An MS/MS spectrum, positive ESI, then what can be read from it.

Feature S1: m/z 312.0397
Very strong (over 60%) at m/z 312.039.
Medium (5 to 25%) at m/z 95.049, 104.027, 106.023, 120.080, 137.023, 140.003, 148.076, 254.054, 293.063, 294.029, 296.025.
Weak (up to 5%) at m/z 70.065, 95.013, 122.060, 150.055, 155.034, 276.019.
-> Precursor loses H2O to 294.029, 2 H2O to 276.019. Low-mass fragments fit 155.034 C7H7O4+, 95.049 C6H7O+, 95.013 C5H3O2+, 70.065 C4H8N+. Possible markers: 70.065 (proline immonium). No confident formula. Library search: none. Retention 72 s.

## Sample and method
Organism or sample type: Burkholderia
Mass spectrometer: impact
Run details: medium: LB; extract: solid-phase extraction; strain: Burkholderia multivorans CF-1; time: 48 h
Data set: Burkholderia trimethoprim LB
